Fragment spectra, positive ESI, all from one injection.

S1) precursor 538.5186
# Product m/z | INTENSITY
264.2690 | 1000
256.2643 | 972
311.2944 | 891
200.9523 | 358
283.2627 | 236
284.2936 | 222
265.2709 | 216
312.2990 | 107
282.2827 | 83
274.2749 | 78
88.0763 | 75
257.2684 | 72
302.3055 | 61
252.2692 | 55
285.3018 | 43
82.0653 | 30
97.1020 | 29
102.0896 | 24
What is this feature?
A weak lead: Cer 34:1;O2, C34H67NO3, [M+H]+. Estimated probability 0.68. It comes off at 6.9 min.
Fragment ions: m/z 311.2944 C20H39O2+ | m/z 302.3055 C18H40NO2+ | m/z 284.2936 C18H38NO+ | m/z 283.2627 C18H35O2+ | m/z 274.2749 C16H36NO2+ | m/z 264.2690 C18H34N+ | m/z 256.2643 C16H34NO+ | m/z 252.2692 C17H34N+ | m/z 88.0763 C4H10NO+

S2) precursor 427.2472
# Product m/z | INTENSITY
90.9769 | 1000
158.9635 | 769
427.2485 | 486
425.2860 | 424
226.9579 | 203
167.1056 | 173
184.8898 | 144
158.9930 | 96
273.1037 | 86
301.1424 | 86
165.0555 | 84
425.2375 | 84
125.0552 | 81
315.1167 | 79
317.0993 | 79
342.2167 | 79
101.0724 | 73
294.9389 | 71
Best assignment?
Best ion formula, uncertain: C24H36NaO5+. This scan alone may not settle the call. Some main peaks are unassigned, so the spectrum may be mixed. It comes off at 7.0 min.

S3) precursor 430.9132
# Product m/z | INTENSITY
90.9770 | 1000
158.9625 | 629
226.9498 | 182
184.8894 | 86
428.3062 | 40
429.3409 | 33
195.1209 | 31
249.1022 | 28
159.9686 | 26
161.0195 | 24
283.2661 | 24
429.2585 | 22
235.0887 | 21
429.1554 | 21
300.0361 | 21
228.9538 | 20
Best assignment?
Probably not a sample metabolite as such: salt cluster ion, C6H6O12Na7+. Estimated probability 0.84. It comes off at 7.0 min.

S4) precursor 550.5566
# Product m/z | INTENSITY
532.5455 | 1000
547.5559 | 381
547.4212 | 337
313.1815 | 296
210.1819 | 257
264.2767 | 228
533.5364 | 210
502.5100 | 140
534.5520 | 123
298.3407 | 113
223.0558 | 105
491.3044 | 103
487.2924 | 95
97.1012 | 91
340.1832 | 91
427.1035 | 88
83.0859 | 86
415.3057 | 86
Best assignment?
Best ion formula, uncertain: C36H72NO2+. It comes off at 7.0 min.

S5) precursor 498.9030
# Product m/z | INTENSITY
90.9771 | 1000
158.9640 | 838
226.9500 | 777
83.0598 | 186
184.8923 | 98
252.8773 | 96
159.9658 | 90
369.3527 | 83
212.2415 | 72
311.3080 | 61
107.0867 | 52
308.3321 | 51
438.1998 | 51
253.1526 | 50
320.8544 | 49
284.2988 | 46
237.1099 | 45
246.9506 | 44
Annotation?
Likely inorganic or metal-containing ion. Estimated probability 0.80. It comes off at 7.0 min.

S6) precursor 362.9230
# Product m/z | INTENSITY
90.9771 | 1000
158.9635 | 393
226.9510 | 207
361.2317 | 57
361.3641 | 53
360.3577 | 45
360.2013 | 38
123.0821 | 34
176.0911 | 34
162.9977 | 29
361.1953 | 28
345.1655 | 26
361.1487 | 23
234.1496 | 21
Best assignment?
Likely inorganic or metal-containing ion. Estimated probability 0.80. It comes off at 7.0 min.

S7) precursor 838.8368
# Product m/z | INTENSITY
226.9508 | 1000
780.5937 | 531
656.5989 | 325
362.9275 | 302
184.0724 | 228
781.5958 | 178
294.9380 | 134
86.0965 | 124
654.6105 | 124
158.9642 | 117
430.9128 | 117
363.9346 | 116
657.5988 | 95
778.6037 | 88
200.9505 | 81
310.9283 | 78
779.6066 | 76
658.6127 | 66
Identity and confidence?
Probably not a sample metabolite as such: salt cluster ion, C12H8O20F6Na11+. This scan alone may not settle the call. Estimated probability 0.88. It comes off at 7.0 min.

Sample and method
Instrument: maXis
This injection: time: 72 h anaerobic incubation; run type: medium control; strain: Prevotella buccae D17; medium: fecal culture medium with bile salts; extract: methanol; method: polar C18 reverse phase, positive ESI, maXis Q-ToF
Project: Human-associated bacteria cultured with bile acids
